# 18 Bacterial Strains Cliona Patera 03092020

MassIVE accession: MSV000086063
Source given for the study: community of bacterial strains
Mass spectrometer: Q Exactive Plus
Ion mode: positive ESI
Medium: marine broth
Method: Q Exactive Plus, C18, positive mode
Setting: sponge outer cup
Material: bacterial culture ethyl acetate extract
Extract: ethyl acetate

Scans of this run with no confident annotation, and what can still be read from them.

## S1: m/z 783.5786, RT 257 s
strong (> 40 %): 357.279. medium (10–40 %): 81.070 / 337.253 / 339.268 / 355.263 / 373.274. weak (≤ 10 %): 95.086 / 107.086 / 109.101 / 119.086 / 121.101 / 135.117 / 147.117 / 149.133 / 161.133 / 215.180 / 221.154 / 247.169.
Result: Tentative composition C48H79O8+.
Peak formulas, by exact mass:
373.274: C24H37O3+
357.279: C24H37O2+
355.263: C24H35O2+
339.268: C24H35O+
337.253: C24H33O+
247.169: C16H23O2+
221.154: C14H21O2+
215.180: C16H23+
161.133: C12H17+
149.133: C11H17+
147.117: C11H15+
135.117: C10H15+
121.101: C9H13+
119.086: C9H11+
109.101: C8H13+
107.086: C8H11+
95.086: C7H11+
81.070: C6H9+
Possible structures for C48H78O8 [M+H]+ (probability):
0.08 CC(CCC(=O)O)C1CCC2C3C(O)CC4CC(OC(=O)CCC(C)C5CCC6C7C(O)CC8CC(O)CCC8(C)C7CC(O)C56C)CCC4(C)C3CCC12C
0.03 CC(CCC(=O)OC1CCC2(C)C(C1)CC(O)C1C2CC(O)C2(C)C(C(C)CCC(=O)O)CCC12)C1CCC2C3CCC4CC(O)CCC4(C)C3CC(O)C12C
0.89 not listed

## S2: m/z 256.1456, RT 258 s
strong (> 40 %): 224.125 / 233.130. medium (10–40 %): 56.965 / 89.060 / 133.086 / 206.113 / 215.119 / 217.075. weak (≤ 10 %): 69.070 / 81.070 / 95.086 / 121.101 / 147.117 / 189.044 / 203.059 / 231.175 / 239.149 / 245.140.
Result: Fragments with one fitting formula: 147.117 C11H15+, 121.101 C9H13+, 95.086 C7H11+, 81.070 C6H9+, 69.070 C5H9+.

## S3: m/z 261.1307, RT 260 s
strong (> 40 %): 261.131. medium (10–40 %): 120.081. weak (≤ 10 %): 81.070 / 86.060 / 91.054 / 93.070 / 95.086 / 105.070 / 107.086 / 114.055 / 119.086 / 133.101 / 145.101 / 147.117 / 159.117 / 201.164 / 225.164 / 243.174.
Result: Fragments with one fitting formula: 159.117 C12H15+, 147.117 C11H15+, 145.101 C11H13+, 133.101 C10H13+, 120.081 C8H10N+, 119.086 C9H11+, 114.055 C5H8NO2+, 107.086 C8H11+, 105.070 C8H9+, 95.086 C7H11+, 93.070 C7H9+, 91.054 C7H7+, 86.060 C4H8NO+, 81.070 C6H9+. Possible markers: 120.081 (phenylalanine immonium).

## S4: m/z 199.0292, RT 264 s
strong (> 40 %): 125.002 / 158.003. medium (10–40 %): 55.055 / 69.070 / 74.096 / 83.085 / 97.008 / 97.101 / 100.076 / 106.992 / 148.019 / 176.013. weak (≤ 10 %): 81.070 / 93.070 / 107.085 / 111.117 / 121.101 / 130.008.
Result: Fragments with one fitting formula: 55.055 C4H7+.

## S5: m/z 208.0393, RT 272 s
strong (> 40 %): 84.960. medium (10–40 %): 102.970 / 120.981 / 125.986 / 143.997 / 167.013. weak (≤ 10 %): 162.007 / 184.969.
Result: Reads as calcium adduct ion (CaC7H10N3O2+).

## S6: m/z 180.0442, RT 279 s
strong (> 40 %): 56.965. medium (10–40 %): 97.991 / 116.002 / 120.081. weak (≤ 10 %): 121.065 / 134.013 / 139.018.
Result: Reads as calcium adduct ion (CaC6H10N3O+).

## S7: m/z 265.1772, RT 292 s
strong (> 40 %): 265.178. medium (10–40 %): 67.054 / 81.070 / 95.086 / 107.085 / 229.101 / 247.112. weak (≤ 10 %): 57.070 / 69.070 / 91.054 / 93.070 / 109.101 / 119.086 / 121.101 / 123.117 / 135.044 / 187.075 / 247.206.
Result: Tentative composition C14H26NaO3+. This scan alone may not settle the call.
Peak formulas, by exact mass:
265.178: C14H26NaO3+ precursor
123.117: C9H15+
121.101: C9H13+
119.086: C9H11+
109.101: C8H13+
107.085: C8H11+
95.086: C7H11+
93.070: C7H9+
91.054: C7H7+
81.070: C6H9+
69.070: C5H9+
67.054: C5H7+
57.070: C4H9+

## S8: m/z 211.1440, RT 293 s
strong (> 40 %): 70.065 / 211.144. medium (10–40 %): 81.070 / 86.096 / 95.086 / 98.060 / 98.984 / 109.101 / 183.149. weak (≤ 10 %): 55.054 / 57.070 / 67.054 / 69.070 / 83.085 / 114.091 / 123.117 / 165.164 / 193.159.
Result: Likely Cyclo(proline-leucine), CC(C)CC1NC(=O)C2CCCN2C1=O or a close isomer (C11H18N2O2, [M+H]+).
Peak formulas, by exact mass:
211.144: C11H19N2O2+ precursor
183.149: C10H19N2O+ loss of CO
123.117: C9H15+ loss of C2H4N2O2
114.091: C6H12NO+ loss of C5H7NO
109.101: C8H13+
98.060: C5H8NO+
95.086: C7H11+
86.096: C5H12N+
83.085: C6H11+
81.070: C6H9+
70.065: C4H8N+
69.070: C5H9+
67.054: C5H7+
57.070: C4H9+
55.054: C4H7+
Possible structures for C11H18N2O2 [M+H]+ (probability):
0.48 Cyclo(proline-leucine), CC(C)CC1NC(=O)C2CCCN2C1=O
0.52 not listed

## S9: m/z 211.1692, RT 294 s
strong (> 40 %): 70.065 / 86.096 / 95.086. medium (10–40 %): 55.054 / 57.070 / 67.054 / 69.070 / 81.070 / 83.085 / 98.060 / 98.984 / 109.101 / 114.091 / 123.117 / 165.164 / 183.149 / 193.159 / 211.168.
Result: Precursor loses H2O to 193.159, CH2O2 to 165.164. Fragments with one fitting formula: 165.164 C12H21+, 123.117 C9H15+, 109.101 C8H13+, 95.086 C7H11+, 83.085 C6H11+, 81.070 C6H9+, 69.070 C5H9+, 67.054 C5H7+, 57.070 C4H9+, 55.054 C4H7+.

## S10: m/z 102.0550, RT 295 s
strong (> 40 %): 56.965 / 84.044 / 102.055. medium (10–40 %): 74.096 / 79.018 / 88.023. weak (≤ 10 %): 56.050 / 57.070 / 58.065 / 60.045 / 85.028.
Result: Tentative composition C4H8NO2+.

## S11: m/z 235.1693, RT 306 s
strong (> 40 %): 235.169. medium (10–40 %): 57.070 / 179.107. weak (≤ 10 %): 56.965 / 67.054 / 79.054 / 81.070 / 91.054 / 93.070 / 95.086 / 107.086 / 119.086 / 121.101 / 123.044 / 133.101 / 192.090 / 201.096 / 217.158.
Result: Composition C15H23O2+; not identified further. This scan alone may not settle the call.
Peak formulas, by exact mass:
235.169: C15H23O2+ precursor
217.158: C15H21O+ loss of H2O
179.107: C11H15O2+ loss of C4H8
133.101: C10H13+
123.044: C7H7O2+
121.101: C9H13+
119.086: C9H11+
107.086: C8H11+
95.086: C7H11+
93.070: C7H9+
91.054: C7H7+
81.070: C6H9+
79.054: C6H7+
67.054: C5H7+
57.070: C4H9+

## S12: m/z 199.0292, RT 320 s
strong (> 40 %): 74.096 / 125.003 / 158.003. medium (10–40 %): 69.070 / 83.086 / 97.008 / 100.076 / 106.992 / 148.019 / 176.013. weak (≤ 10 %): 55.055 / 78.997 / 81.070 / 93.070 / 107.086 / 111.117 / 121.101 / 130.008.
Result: Fragments with one fitting formula: 55.055 C4H7+.

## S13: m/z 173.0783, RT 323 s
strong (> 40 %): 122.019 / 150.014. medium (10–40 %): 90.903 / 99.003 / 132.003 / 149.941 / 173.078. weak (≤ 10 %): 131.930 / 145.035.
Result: Tentative composition C6H14NaO4+. This ion alone may not settle the call. Some main peaks are unassigned, so the spectrum may be mixed.

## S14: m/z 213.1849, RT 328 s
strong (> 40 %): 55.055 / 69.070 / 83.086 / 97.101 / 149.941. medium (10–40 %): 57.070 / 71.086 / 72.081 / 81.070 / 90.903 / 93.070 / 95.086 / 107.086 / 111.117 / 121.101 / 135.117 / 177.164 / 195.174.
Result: Precursor loses H2O to 195.174, 2 H2O to 177.164. Fragments with one fitting formula: 111.117 C8H15+, 97.101 C7H13+, 95.086 C7H11+, 83.086 C6H11+, 81.070 C6H9+, 71.086 C5H11+, 69.070 C5H9+, 57.070 C4H9+, 55.055 C4H7+.

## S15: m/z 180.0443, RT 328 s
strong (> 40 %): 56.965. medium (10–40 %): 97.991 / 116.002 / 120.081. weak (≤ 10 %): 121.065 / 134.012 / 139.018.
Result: Reads as calcium adduct ion (CaC6H10N3O+).

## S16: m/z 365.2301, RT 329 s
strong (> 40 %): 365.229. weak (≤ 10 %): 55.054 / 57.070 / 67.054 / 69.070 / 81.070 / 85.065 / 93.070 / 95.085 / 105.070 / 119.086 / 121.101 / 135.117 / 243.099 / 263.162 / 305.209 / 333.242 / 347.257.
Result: Tentative composition C19H34NaO5+.
Peak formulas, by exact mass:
365.229: C19H34NaO5+ precursor
305.209: C17H30NaO3+ loss of C2H4O2
263.162: C14H24NaO3+
135.117: C10H15+
121.101: C9H13+
119.086: C9H11+
105.070: C8H9+
95.085: C7H11+
93.070: C7H9+
85.065: C5H9O+
81.070: C6H9+
69.070: C5H9+
67.054: C5H7+
57.070: C4H9+
55.054: C4H7+

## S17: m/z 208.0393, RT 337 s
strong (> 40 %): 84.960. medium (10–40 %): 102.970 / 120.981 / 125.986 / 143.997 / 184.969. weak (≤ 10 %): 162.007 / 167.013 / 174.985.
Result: Reads as calcium adduct ion (CaC7H10N3O2+).

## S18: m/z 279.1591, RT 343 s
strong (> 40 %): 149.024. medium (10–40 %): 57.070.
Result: Likely formula C16H22O4 ([M+H]+, ion C16H23O4+). Likely class: Benzene and substituted derivatives.
Peak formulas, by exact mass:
149.024: C8H5O3+
57.070: C4H9+
Possible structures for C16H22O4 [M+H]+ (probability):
0.30 Dibutyl phthalate, CCCCOC(=O)c1ccccc1C(=O)OCCCC
0.08 Diisobutyl phthalate, CC(C)COC(=O)c1ccccc1C(=O)OCC(C)C
0.62 not listed

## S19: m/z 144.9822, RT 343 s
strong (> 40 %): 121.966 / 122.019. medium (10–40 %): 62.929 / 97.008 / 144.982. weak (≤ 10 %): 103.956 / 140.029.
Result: Reads as inorganic or metal-containing ion. This scan alone may not settle the call.

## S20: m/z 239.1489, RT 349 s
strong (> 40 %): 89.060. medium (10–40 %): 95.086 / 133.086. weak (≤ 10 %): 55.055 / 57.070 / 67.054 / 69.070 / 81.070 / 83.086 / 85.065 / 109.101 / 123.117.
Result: Likely pentaethylene glycol, OCCOCCOCCOCCOCCO (C10H22O6, [M+H]+). Likely class: Organooxygen compounds.
Peak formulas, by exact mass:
133.086: C6H13O3+ (*CCOCCOCCO)
123.117: C9H15+
109.101: C8H13+
95.086: C7H11+
89.060: C4H9O2+ (*CCOCCO)
85.065: C5H9O+
83.086: C6H11+
81.070: C6H9+
69.070: C5H9+
67.054: C5H7+
57.070: C4H9+
55.055: C4H7+
Possible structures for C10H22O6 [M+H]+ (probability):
0.85 pentaethylene glycol, OCCOCCOCCOCCOCCO
0.15 not listed

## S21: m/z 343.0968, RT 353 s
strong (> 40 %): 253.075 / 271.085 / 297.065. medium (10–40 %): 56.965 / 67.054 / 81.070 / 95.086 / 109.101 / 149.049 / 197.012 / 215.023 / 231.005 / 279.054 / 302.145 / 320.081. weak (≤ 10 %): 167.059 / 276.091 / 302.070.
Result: Reads as calcium adduct ion (CaC16H19N2O4+).

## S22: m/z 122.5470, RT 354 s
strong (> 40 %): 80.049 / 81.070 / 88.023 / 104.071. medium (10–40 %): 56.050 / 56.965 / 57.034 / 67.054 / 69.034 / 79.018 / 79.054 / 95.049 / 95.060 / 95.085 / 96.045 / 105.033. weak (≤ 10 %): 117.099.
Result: No confident match or formula.

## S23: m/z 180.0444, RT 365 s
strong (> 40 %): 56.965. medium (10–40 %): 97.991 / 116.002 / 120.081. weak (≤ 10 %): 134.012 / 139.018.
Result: Reads as calcium adduct ion (CaC6H10N3O+).

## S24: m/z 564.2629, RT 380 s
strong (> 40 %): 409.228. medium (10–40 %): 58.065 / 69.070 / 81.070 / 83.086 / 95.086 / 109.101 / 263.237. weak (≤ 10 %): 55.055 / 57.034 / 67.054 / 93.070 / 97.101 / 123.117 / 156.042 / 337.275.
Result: Fragments with one fitting formula: 123.117 C9H15+, 109.101 C8H13+, 97.101 C7H13+, 95.086 C7H11+, 83.086 C6H11+, 81.070 C6H9+, 69.070 C5H9+, 67.054 C5H7+, 58.065 C3H8N+, 57.034 C3H5O+, 55.055 C4H7+. Tentative formulas, best first: C29H42NO8S+ 0.22.

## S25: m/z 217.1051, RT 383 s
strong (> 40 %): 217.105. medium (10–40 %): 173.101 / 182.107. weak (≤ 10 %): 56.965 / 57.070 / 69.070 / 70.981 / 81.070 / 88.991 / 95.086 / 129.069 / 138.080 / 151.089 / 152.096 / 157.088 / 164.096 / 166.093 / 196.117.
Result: Fragments with one fitting formula: 129.069 C10H9+, 81.070 C6H9+, 57.070 C4H9+.
